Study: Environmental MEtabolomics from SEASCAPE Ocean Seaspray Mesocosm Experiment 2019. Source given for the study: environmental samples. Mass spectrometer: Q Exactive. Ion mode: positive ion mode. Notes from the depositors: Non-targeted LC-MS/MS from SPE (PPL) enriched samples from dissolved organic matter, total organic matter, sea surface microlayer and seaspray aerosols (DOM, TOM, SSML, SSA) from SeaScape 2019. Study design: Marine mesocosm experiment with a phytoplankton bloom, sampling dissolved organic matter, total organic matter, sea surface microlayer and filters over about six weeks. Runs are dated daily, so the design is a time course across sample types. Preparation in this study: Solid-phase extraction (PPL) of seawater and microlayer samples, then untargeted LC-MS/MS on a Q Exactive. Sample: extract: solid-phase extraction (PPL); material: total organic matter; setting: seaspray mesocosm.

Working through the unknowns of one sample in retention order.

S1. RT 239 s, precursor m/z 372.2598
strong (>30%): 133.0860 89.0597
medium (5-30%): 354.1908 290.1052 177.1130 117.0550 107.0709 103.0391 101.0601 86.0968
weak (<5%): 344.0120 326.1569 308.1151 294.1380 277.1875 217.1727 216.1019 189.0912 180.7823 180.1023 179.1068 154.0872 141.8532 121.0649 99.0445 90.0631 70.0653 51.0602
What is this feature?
Ion C16H38NO8+, likely [M+NH4]+ of C16H34O8; structure open. (p = 0.88).
Fragment ions: 177.1130 = C8H17O4+; 133.0860 = C6H13O3+; 117.0550 = C5H9O3+; 107.0709 = C4H11O3+; 103.0391 = C4H7O3+; 101.0601 = C5H9O2+; 99.0445 = C5H7O2+; 89.0597 = C4H9O2+

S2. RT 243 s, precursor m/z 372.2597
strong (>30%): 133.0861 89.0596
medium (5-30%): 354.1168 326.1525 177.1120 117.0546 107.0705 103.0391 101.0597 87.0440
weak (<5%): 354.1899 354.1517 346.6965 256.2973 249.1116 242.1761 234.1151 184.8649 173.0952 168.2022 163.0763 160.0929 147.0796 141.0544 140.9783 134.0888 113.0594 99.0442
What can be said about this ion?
Ion C16H38NO8+, likely [M+NH4]+ of C16H34O8; structure open. (p = 0.89).
Fragment ions: 177.1120 = C8H17O4+; 133.0861 = C6H13O3+; 117.0546 = C5H9O3+; 107.0705 = C4H11O3+; 103.0391 = C4H7O3+; 101.0597 = C5H9O2+; 99.0442 = C5H7O2+; 89.0596 = C4H9O2+; 87.0440 = C4H7O2+

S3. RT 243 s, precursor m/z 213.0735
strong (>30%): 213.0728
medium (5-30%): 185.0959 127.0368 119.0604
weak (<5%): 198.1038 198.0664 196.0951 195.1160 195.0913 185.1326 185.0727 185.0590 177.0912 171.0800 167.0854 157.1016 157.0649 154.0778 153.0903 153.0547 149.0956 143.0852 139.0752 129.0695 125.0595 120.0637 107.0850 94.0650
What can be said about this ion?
Ion formula probably C8H14NaO5+. The call may need more than this one scan.

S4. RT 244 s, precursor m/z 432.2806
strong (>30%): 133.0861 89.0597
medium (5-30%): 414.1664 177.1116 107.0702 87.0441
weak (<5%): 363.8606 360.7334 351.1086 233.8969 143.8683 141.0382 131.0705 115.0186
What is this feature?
[M+NH4]+ of C18H38O10, probably Nonaethylene glycol, OCCOCCOCCOCCOCCOCCOCCOCCOCCO. Likely class: Organooxygen compounds. (p = 0.85).
Fragment ions: 177.1116 = C8H17O4+; 133.0861 = C6H13O3+; 107.0702 = C4H11O3+; 89.0597 = C4H9O2+; 87.0441 = C4H7O2+
Ranked candidates for C18H38O10 [M+NH4]+: Nonaethylene glycol, OCCOCCOCCOCCOCCOCCOCCOCCOCCO 85%; not listed 15%

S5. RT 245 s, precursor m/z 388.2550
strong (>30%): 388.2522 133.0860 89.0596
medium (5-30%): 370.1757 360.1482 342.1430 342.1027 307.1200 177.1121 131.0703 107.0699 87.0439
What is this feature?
[M+NH4]+ of C16H34O9, probably Octaethylene glycol, OCCOCCOCCOCCOCCOCCOCCOCCO. Likely class: Organooxygen compounds. (p = 0.89).
Fragment ions: 388.2522 = precursor; 177.1121 = C8H17O4+; 133.0860 = C6H13O3+; 131.0703 = C6H11O3+; 107.0699 = C4H11O3+; 89.0596 = C4H9O2+; 87.0439 = C4H7O2+
Ranked candidates for C16H34O9 [M+NH4]+: Octaethylene glycol, OCCOCCOCCOCCOCCOCCOCCOCCO 89%; not listed 11%

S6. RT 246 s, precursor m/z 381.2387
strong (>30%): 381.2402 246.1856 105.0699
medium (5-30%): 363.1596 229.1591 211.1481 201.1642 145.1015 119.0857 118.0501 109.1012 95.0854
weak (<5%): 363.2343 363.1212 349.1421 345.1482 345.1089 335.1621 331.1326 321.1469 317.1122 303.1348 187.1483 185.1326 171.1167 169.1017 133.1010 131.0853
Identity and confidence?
Ion formula probably C20H33N2O5+. Another ion of the same compound would help confirm this. (p = 0.59).
Fragment ions: 381.2402 = precursor; 246.1856 = C16H24NO+; 229.1591 = C16H21O+; 201.1642 = C15H21+; 187.1483 = C14H19+; 185.1326 = C14H17+; 171.1167 = C13H15+; 169.1017 = C13H13+; 145.1015 = C11H13+; 133.1010 = C10H13+; 131.0853 = C10H11+; 119.0857 = C9H11+; 118.0501 = C4H8NO3+; 109.1012 = C8H13+; 105.0699 = C8H9+; 95.0854 = C7H11+

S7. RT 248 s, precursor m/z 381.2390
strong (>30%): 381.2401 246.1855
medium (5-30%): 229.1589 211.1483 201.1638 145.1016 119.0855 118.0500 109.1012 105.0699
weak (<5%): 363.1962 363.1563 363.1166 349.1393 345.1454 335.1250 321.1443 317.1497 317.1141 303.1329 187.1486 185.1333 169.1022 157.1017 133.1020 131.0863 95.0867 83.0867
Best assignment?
Tentative formulas, best first: C20H33N2O5+ (score 0.89, explains 65%). Top candidate: [M+H]+ of C20H32N2O5. If C20H33N2O5+: peaks explained: 246.1855 C16H24NO+, 229.1589 C16H21O+, 201.1638 C15H21+, 187.1486 C14H19+, 185.1333 C14H17+, 169.1022 C13H13+, 157.1017 C12H13+, 145.1016 C11H13+, 133.1020 C10H13+, 131.0863 C10H11+, 119.0855 C9H11+, 118.0500 C4H8NO3+, 109.1012 C8H13+, 105.0699 C8H9+.

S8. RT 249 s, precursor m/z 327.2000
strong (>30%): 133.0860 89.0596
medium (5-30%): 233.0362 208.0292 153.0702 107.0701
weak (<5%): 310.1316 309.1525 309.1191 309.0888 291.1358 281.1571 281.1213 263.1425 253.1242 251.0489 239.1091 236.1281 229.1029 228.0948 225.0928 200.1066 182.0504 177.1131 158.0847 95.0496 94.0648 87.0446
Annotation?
Low-mass fragments fit 133.0860 C6H13O3+, 107.0701 C4H11O3+, 89.0596 C4H9O2+. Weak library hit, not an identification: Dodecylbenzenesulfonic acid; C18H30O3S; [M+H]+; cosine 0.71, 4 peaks.

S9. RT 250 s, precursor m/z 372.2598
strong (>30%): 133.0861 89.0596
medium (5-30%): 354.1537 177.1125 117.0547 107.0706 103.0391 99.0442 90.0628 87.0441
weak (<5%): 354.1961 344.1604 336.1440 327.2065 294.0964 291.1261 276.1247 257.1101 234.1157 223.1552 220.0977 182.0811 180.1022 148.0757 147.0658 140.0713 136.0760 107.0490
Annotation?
Ion C16H38NO8+, likely [M+NH4]+ of C16H34O8; structure open. (p = 0.89).
Fragment ions: 182.0811 = C9H12NO3+; 180.1022 = C10H14NO2+; 177.1125 = C8H17O4+; 133.0861 = C6H13O3+; 117.0547 = C5H9O3+; 107.0706 = C4H11O3+; 103.0391 = C4H7O3+; 99.0442 = C5H7O2+; 89.0596 = C4H9O2+; 87.0441 = C4H7O2+

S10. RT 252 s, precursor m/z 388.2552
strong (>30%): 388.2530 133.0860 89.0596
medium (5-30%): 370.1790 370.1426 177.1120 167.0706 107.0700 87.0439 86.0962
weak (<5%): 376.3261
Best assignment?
[M+NH4]+ of C16H34O9, probably Octaethylene glycol, OCCOCCOCCOCCOCCOCCOCCOCCO. Likely class: Organooxygen compounds. (p = 0.90).
Fragment ions: 388.2530 = precursor; 177.1120 = C8H17O4+; 167.0706 = C9H11O3+; 133.0860 = C6H13O3+; 107.0700 = C4H11O3+; 89.0596 = C4H9O2+; 87.0439 = C4H7O2+
Ranked candidates for C16H34O9 [M+NH4]+: Octaethylene glycol, OCCOCCOCCOCCOCCOCCOCCOCCO 90%; not listed 10%

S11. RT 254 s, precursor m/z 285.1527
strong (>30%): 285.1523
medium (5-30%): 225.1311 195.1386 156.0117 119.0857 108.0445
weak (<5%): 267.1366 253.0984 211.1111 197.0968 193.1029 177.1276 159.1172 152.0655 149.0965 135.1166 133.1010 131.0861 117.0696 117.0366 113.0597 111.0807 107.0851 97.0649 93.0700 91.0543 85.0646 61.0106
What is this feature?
Precursor loses C2H4O2 to 225.1311. Low-mass fragments fit 149.0965 C10H13O+, 135.1166 C10H15+, 133.1010 C10H13+, 119.0857 C9H11+, 113.0597 C6H9O2+, 111.0807 C7H11O+, 97.0649 C6H9O+, 93.0700 C7H9+, 91.0543 C7H7+, 85.0646 C5H9O+.

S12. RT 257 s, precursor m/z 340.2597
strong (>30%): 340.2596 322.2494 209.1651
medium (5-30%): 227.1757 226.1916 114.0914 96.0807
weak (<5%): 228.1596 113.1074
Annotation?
[M+H]+ of C18H33N3O3, probably O=C1CCCCCNC(=O)CCCCCNC(=O)CCCCCN1. Likely class: Lactams. (p = 0.74).
Fragment ions: 340.2596 = precursor; 322.2494 = C18H32N3O2+ (H2O lost); 227.1757 = C12H23N2O2+; 226.1916 = C12H24N3O+; 209.1651 = C12H21N2O+; 114.0914 = C6H12NO+; 96.0807 = C6H10N+
Ranked candidates for C18H33N3O3 [M+H]+: O=C1CCCCCNC(=O)CCCCCNC(=O)CCCCCN1 74%; not listed 26%

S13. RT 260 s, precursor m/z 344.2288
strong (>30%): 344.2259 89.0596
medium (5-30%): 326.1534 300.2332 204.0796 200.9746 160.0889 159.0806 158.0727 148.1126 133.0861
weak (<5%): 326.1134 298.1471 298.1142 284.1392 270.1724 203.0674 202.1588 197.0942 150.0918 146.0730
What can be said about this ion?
Low-mass fragments fit 133.0861 C6H13O3+, 89.0596 C4H9O2+.

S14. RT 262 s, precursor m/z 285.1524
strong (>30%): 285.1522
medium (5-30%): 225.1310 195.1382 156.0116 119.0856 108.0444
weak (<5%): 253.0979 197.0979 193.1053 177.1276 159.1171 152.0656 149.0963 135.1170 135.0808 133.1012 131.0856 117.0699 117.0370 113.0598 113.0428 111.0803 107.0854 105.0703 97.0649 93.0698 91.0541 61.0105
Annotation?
Ion formula probably C15H25O3S+. This scan alone may not settle the call. (p = 0.82).
Fragment ions: 285.1522 = precursor; 225.1310 = C13H21OS+ (C2H4O2 lost); 195.1382 = C12H19O2+ (C3H6OS lost); 193.1053 = C12H17S+ (C3H8O3 lost); 177.1276 = C12H17O+; 159.1171 = C12H15+; 152.0656 = C9H12S+•; 149.0963 = C10H13O+; 135.1170 = C10H15+; 135.0808 = C9H11O+; 133.1012 = C10H13+; 131.0856 = C10H11+; 119.0856 = C9H11+; 117.0699 = C9H9+; 117.0370 = C5H9OS+; 113.0598 = C6H9O2+; 113.0428 = C6H9S+; 111.0803 = C7H11O+; 107.0854 = C8H11+; 105.0703 = C8H9+; 97.0649 = C6H9O+; 93.0698 = C7H9+; 91.0541 = C7H7+; 61.0105 = C2H5S+

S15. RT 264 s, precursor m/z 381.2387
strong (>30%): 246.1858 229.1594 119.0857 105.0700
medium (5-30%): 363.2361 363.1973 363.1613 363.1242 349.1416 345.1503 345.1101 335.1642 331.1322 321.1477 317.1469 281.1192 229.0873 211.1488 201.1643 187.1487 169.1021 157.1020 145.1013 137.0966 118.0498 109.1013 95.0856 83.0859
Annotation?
Tentative formulas, best first: C20H33N2O5+ (score 0.60, explains 64%). Top candidate: [M+H]+ of C20H32N2O5. If C20H33N2O5+: assigned ions: 246.1858 C16H24NO+, 229.1594 C16H21O+, 201.1643 C15H21+, 187.1487 C14H19+, 169.1021 C13H13+, 157.1020 C12H13+, 145.1013 C11H13+, 137.0966 C9H13O+, 119.0857 C9H11+, 118.0498 C4H8NO3+, 109.1013 C8H13+, 105.0700 C8H9+, 95.0856 C7H11+, 83.0859 C6H11+.

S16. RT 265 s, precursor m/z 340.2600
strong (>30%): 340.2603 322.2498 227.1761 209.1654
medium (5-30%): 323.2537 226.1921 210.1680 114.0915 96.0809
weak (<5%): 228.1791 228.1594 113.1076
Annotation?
[M+H]+ of C18H33N3O3, probably O=C1CCCCCNC(=O)CCCCCNC(=O)CCCCCN1. Likely class: Lactams. (p = 0.75).
Fragment ions: 340.2603 = precursor; 322.2498 = C18H32N3O2+ (H2O lost); 227.1761 = C12H23N2O2+; 226.1921 = C12H24N3O+; 209.1654 = C12H21N2O+; 114.0915 = C6H12NO+; 113.1076 = C6H13N2+; 96.0809 = C6H10N+
Ranked candidates for C18H33N3O3 [M+H]+: O=C1CCCCCNC(=O)CCCCCNC(=O)CCCCCN1 75%; not listed 25%

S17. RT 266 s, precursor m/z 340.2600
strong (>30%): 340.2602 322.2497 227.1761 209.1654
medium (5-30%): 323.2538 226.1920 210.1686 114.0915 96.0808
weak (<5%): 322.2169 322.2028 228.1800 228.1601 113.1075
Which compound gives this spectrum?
[M+H]+ of C18H33N3O3, probably O=C1CCCCCNC(=O)CCCCCNC(=O)CCCCCN1. Likely class: Lactams. (p = 0.75).
Fragment ions: 340.2602 = precursor; 322.2497 = C18H32N3O2+ (H2O lost); 227.1761 = C12H23N2O2+; 226.1920 = C12H24N3O+; 209.1654 = C12H21N2O+; 114.0915 = C6H12NO+; 113.1075 = C6H13N2+; 96.0808 = C6H10N+
Ranked candidates for C18H33N3O3 [M+H]+: O=C1CCCCCNC(=O)CCCCCNC(=O)CCCCCN1 75%; not listed 25%

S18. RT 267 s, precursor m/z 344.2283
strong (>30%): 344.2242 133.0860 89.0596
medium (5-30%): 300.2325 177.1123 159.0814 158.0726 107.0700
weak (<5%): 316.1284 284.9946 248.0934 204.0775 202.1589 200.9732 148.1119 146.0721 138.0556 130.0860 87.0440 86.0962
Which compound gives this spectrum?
Low-mass fragments fit 133.0860 C6H13O3+, 107.0700 C4H11O3+, 89.0596 C4H9O2+.

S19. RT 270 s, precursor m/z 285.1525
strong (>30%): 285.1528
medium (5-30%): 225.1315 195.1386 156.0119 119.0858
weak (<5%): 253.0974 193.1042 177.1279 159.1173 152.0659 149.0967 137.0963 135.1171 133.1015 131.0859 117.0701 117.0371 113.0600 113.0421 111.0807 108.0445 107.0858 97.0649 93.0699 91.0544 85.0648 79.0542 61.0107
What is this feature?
Ion formula probably C15H25O3S+. (p = 0.85).
Fragment ions: 285.1528 = precursor; 225.1315 = C13H21OS+ (C2H4O2 lost); 195.1386 = C12H19O2+ (C3H6OS lost); 193.1042 = C12H17S+ (C3H8O3 lost); 177.1279 = C12H17O+; 159.1173 = C12H15+; 152.0659 = C9H12S+•; 149.0967 = C10H13O+; 137.0963 = C9H13O+; 135.1171 = C10H15+; 133.1015 = C10H13+; 131.0859 = C10H11+; 119.0858 = C9H11+; 117.0701 = C9H9+; 117.0371 = C5H9OS+; 113.0600 = C6H9O2+; 113.0421 = C6H9S+; 111.0807 = C7H11O+; 107.0858 = C8H11+; 97.0649 = C6H9O+; 93.0699 = C7H9+; 91.0544 = C7H7+; 85.0648 = C5H9O+; 79.0542 = C6H7+; 61.0107 = C2H5S+
